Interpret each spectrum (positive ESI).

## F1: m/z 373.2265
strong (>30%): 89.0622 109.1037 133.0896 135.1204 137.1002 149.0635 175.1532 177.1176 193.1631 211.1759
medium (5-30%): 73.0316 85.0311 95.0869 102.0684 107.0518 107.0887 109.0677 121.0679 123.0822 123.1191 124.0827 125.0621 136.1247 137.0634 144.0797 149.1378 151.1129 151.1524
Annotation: Precursor loses C6H10O5 to 211.1759, C6H12O6 to 193.1631. Low-mass fragments fit 123.0822 C8H11O+, 95.0869 C7H11+. RT 3.6 min.

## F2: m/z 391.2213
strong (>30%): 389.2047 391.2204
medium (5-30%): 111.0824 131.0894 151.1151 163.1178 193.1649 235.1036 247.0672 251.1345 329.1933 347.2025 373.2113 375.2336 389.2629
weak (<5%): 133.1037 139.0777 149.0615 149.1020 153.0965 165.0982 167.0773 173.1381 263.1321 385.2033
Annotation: Ion formula probably C19H32N2NaO5+. Another ion of the same compound would help confirm this. RT 4.3 min.

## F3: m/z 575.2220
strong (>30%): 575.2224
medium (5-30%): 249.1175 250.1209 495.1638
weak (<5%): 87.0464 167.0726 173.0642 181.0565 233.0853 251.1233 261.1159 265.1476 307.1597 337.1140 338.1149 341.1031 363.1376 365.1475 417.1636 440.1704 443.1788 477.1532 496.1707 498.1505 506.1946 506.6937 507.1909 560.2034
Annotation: Ion formula probably C31H36NaO9+. This scan alone may not settle the call. RT 3.3 min.

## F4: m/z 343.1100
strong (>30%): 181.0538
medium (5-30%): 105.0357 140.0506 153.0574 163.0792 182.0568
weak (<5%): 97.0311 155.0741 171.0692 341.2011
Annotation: Candidate ion formulas, none certain: C18H16FN2O4+, score 0.67. Top candidate: [M+H]+ of C18H15FN2O4. RT 3.3 min.

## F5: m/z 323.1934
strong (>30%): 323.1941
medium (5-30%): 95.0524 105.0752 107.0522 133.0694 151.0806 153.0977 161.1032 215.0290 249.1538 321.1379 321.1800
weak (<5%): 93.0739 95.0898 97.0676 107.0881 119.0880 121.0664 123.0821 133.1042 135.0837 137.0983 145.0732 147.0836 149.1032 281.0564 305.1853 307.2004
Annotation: Precursor loses H2O to 305.1853. RT 4.1 min.

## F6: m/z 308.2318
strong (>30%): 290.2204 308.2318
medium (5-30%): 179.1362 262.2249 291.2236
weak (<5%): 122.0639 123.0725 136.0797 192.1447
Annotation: Precursor loses H2O to 290.2204, CH2O2 to 262.2249. Candidate ion formulas, none certain: C17H30N3O2+, score 0.35. RT 4.2 min.

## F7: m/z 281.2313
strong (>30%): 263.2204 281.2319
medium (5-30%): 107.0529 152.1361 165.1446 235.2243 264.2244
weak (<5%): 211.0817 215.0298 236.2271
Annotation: Precursor loses H2O to 263.2204, CH2O2 to 235.2243. RT 4.1 min.

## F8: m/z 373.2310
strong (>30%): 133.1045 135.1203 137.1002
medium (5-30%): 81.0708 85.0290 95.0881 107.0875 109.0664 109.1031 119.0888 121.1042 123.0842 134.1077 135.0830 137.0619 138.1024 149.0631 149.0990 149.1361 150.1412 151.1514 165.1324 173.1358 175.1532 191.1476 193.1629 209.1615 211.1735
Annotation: Low-mass fragments fit 109.1031 C8H13+, 107.0875 C8H11+, 81.0708 C6H9+. RT 3.4 min.

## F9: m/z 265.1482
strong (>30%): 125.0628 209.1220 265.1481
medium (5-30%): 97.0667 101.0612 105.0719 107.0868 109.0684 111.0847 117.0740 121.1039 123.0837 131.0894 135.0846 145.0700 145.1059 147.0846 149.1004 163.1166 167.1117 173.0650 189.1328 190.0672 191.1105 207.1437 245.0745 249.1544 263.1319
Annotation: Low-mass fragments fit 107.0868 C8H11+, 97.0667 C6H9O+. RT 3.6 min.

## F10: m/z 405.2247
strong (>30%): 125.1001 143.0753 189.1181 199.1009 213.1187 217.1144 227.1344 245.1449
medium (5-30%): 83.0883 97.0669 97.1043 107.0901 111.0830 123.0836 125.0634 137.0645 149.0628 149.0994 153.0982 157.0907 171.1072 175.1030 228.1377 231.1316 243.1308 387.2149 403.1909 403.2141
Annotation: Ion formula probably C21H34NaO6+. Another ion of the same compound would help confirm this. Much of the strong signal is not assigned to this ion. RT 4.4 min.

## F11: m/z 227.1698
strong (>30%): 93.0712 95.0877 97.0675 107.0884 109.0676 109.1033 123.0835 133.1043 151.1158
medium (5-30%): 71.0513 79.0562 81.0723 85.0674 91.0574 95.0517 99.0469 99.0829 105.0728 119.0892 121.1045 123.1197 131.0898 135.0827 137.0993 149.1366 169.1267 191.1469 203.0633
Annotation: Precursor loses 2 H2O to 191.1469. RT 3.4 min.

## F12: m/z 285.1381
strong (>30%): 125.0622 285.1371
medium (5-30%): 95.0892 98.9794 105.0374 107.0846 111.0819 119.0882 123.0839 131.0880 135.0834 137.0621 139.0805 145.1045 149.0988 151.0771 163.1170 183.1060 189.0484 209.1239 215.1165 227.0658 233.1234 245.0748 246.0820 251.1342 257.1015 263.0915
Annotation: Precursor loses C6H10O4 to 139.0805, C6H10O5 to 123.0839. RT 3.4 min.

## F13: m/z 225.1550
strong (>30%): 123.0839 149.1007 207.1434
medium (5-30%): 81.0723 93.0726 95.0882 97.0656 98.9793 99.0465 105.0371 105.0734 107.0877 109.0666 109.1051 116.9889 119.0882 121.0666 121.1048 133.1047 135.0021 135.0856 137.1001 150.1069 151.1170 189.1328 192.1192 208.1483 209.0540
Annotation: Precursor loses H2O to 207.1434. RT 3.6 min.

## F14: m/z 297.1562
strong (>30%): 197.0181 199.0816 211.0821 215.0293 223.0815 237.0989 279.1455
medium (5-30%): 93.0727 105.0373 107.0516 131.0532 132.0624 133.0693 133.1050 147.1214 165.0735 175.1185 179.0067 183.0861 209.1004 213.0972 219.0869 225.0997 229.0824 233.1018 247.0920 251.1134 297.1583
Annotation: Precursor loses H2O to 279.1455, C2H6O to 251.1134. RT 3.8 min.

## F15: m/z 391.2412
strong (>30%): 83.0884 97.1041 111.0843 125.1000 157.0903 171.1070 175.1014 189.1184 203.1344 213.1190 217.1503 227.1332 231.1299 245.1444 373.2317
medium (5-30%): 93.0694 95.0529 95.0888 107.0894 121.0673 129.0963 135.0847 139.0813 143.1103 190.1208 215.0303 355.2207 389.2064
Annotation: Precursor loses H2O to 373.2317, 2 H2O to 355.2207. RT 4.4 min.

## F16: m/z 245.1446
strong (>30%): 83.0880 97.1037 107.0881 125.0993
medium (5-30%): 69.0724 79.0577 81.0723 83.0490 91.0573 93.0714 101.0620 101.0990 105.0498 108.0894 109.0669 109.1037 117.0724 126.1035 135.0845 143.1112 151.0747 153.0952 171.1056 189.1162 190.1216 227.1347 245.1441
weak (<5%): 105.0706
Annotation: Precursor loses H2O to 227.1347. Low-mass fragments fit 109.0669 C7H9O+, 93.0714 C7H9+. RT 3.4 min.

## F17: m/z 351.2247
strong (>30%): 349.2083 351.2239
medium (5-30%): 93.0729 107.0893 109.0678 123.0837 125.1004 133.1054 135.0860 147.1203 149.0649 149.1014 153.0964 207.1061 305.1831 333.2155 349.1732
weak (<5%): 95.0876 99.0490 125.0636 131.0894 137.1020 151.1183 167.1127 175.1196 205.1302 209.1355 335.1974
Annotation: Precursor loses H2O to 333.2155, C2H6O to 305.1831. RT 4.2 min.

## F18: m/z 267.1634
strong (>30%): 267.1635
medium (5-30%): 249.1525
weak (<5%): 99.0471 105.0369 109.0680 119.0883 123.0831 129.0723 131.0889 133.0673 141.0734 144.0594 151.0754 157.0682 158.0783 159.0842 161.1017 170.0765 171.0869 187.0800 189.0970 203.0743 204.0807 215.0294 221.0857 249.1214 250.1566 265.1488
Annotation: Precursor loses H2O to 249.1525. Candidate ion formulas, none certain: C12H27O4S+, score 0.14. RT 3.4 min.

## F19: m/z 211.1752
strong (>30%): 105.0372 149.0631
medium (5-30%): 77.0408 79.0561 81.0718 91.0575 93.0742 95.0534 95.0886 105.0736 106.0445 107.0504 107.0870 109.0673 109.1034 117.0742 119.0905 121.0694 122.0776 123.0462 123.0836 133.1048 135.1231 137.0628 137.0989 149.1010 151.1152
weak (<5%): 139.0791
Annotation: No confident match or formula. RT 3.6 min.

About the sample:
Organism: Homo sapiens
Acquired on: maXis
Preparation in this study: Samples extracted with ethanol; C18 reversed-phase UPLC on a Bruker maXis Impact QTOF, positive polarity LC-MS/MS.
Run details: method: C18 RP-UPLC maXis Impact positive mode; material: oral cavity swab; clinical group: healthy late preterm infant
